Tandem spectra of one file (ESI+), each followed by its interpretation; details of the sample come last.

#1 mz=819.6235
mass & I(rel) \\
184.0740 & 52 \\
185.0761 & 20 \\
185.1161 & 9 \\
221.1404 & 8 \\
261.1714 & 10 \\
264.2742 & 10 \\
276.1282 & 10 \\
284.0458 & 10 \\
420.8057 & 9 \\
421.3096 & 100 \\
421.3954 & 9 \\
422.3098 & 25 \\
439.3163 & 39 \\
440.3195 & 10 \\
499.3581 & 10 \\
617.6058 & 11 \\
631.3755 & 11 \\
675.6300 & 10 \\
Tentative composition C44H88N2O9P+. A better scan would help confirm this. Confidence 0.72. Retention time: 579 s.
Peak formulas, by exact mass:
  185.1161 = C10H17O3+
  184.0740 = C5H15NO4P+

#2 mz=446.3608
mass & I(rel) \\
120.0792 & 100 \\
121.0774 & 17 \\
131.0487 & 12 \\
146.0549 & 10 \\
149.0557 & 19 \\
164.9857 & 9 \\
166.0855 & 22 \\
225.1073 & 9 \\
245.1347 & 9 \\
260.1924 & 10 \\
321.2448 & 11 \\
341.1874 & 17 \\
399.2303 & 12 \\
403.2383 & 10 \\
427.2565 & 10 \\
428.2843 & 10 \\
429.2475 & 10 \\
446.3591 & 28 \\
Ion C28H48NO3+, likely [M+H]+ of C28H47NO3; structure open. Likely class: Carboxylic acids and derivatives. Confidence 0.83. Retention time: 591 s.
Ranked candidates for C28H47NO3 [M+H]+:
  10% 2-(nonadecanoylamino)-3-phenylpropanoic acid, CCCCCCCCCCCCCCCCCCC(=O)NC(Cc1ccccc1)C(=O)O (in silico)
  8% methyl (2S)-2-(octadecanoylamino)-3-phenylpropanoate, CCCCCCCCCCCCCCCCCC(=O)NC(Cc1ccccc1)C(=O)OC (in silico)
  82% none of these
Peak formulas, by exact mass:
  446.3591 = precursor
  321.2448 = C20H33O3+
  166.0855 = C9H12NO2+
  131.0487 = C9H7O+

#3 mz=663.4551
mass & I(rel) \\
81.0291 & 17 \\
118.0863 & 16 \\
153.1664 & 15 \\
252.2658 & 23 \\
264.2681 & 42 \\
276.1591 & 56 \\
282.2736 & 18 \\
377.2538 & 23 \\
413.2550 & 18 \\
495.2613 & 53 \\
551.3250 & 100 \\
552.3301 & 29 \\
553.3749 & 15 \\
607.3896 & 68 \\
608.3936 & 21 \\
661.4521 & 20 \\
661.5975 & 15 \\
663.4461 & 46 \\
The ion is C42H64O4P+. A better scan would help confirm this. Some main peaks are unassigned, so the spectrum may be mixed. Retention time: 591 s.

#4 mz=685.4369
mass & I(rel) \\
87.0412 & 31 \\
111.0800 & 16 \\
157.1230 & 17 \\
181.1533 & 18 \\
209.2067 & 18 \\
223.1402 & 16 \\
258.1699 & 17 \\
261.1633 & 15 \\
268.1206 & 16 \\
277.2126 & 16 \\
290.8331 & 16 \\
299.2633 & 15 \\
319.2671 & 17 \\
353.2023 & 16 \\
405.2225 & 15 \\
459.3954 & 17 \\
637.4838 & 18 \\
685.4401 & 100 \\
The ion is C42H63NaO4P+. Another ion of the same compound would help confirm this. Retention time: 601 s.

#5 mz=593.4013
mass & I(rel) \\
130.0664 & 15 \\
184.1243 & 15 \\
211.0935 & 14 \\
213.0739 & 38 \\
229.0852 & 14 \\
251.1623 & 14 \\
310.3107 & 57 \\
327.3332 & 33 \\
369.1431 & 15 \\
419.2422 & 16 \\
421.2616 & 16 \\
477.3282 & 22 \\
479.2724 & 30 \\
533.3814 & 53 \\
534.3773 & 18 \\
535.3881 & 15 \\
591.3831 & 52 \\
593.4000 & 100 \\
The ion is C32H58NaO8+. A better scan would help confirm this. Retention time: 607 s.

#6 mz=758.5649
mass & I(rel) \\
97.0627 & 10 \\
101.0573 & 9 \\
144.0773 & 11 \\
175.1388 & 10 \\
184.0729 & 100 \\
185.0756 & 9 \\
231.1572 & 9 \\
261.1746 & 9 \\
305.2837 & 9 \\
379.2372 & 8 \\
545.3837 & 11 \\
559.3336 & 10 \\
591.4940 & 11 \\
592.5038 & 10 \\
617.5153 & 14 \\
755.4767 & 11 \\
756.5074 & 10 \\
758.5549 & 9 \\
Tentative composition C42H81NO8P+. Confidence 0.55. Retention time: 630 s.
Peak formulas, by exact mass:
  617.5153 = C39H69O5+
  379.2372 = C22H36O3P+
  305.2837 = C21H37O+
  231.1572 = C12H23O4+
  184.0729 = C5H15NO4P+

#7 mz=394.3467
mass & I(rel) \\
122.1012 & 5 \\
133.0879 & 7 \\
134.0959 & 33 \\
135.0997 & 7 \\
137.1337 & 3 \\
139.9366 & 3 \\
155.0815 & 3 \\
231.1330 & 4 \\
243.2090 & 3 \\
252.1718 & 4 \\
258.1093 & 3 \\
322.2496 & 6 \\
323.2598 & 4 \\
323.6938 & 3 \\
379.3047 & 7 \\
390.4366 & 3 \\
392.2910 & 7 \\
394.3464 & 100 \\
[M+H]+ of C28H43N; a weak lead is DODPA, CC(C)(C)CC(C)(C)c1ccc(Nc2ccc(C(C)(C)CC(C)(C)C)cc2)cc1 or something close to it. Confidence 0.58. Retention time: 631 s.
Ranked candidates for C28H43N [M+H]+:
  31% DODPA, CC(C)(C)CC(C)(C)c1ccc(Nc2ccc(C(C)(C)CC(C)(C)C)cc2)cc1
  69% none of these
Peak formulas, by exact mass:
  394.3464 = precursor
  243.2090 = C18H27+
  137.1337 = C10H17+
  134.0959 = C9H12N+

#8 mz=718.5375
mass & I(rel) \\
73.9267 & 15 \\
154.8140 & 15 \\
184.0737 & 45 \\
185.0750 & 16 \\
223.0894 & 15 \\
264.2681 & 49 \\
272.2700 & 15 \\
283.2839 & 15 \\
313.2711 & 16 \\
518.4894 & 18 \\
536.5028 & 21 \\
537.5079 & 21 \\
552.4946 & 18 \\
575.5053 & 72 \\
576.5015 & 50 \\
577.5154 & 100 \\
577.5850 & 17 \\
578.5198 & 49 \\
Tentative composition C39H77NO8P+. Confidence 0.87. Retention time: 649 s.
Peak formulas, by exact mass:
  577.5154 = C37H69O4+
  576.5015 = C36H66NO4+
  575.5053 = C37H67O4+
  536.5028 = C34H66NO3+
  264.2681 = C18H34N+
  184.0737 = C5H15NO4P+

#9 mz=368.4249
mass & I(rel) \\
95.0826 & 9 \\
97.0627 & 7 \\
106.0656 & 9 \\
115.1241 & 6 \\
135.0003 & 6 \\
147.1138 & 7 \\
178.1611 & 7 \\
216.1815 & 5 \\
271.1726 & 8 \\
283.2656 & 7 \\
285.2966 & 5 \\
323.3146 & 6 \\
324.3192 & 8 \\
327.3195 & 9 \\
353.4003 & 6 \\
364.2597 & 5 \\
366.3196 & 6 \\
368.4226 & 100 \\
Tentative composition C25H54N+. A better scan would help confirm this. Retention time: 653 s.

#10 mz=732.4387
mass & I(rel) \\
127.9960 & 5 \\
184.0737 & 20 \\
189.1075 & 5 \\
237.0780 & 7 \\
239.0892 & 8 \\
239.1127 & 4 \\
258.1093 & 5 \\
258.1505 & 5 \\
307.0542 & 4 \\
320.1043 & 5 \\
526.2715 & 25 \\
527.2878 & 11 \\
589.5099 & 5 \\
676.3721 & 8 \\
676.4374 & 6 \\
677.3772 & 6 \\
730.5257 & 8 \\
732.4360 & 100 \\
Losses from the precursor: C4H8 to 676.3721. Retention time: 657 s.

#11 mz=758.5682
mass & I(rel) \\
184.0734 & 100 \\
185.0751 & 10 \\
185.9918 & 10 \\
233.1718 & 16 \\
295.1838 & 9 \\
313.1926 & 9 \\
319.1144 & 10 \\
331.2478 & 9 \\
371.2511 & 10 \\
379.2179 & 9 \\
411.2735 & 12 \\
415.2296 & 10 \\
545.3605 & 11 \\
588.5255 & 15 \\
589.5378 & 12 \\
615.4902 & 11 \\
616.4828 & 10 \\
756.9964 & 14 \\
Ion C42H81NO8P+, likely [M+H]+ of C42H80NO8P; structure open. Confidence 0.85. Retention time: 663 s.
Peak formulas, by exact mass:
  615.4902 = C39H68O3P+
  545.3605 = C29H54O7P+
  331.2478 = C18H35O5+
  184.0734 = C5H15NO4P+

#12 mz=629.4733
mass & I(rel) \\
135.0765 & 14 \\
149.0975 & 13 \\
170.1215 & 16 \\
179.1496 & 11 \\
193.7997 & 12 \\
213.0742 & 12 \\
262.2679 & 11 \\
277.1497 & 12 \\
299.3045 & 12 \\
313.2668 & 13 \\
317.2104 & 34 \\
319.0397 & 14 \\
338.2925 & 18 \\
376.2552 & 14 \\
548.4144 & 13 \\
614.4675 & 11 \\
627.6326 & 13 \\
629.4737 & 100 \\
Tentative composition C37H66NaO6+. A better scan would help confirm this. Retention time: 672 s.

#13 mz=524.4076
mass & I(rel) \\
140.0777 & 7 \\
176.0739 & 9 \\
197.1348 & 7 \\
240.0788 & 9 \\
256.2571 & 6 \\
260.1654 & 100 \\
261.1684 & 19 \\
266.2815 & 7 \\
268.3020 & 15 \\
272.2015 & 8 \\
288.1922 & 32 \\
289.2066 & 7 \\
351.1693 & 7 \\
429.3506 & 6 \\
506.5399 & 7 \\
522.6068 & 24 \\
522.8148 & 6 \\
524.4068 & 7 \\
Tentative composition C27H59NO6P+. Retention time: 690 s.

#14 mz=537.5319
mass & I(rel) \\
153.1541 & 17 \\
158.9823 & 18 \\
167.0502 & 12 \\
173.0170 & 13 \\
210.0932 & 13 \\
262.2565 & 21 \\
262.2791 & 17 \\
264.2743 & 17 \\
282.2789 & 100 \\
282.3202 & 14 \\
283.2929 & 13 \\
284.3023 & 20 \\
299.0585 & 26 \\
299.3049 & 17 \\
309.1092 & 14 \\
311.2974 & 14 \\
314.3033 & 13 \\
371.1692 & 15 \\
Tentative composition C34H69N2O2+. A better scan would help confirm this. Some main peaks are unassigned, so the spectrum may be mixed. Retention time: 690 s.

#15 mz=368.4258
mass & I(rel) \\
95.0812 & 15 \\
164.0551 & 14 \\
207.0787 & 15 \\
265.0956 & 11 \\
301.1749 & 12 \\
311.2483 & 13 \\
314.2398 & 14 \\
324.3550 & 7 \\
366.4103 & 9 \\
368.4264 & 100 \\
Tentative composition C25H54N+. Retention time: 691 s.

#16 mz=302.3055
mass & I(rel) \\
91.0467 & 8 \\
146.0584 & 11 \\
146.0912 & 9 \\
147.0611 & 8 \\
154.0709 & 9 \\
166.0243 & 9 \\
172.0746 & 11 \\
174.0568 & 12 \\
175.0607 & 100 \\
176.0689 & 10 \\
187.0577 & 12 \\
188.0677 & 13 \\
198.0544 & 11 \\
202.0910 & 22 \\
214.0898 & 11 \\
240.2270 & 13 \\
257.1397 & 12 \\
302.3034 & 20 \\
Tentative composition C18H40NO2+. Some main peaks are unassigned, so the spectrum may be mixed. Retention time: 748 s.

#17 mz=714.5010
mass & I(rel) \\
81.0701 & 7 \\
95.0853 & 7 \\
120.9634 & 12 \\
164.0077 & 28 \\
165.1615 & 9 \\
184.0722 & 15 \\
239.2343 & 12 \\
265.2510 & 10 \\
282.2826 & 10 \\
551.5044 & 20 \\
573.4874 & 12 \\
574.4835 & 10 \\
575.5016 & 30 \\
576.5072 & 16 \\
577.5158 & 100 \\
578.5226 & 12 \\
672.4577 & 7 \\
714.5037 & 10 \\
Tentative composition C39H73NO8P+. A better scan would help confirm this. Confidence 0.75. Retention time: 790 s.
Peak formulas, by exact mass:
  714.5037 = precursor
  672.4577 = C36H67NO8P+ (loss of C3H6)
  575.5016 = C37H67O4+
  574.4835 = C36H64NO4+
  573.4874 = C37H65O4+
  551.5044 = C35H67O4+
  265.2510 = C18H33O+
  184.0722 = C5H15NO4P+
  95.0853 = C7H11+
  81.0701 = C6H9+

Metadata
Organism listed for the study: Homo sapiens
Instrument: maXis
Preparation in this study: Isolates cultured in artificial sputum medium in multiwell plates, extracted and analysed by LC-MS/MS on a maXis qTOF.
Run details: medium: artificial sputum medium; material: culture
Title: CF Strains ASM Media
Keywords: Cystic Fibrosis, isolates, pathogen
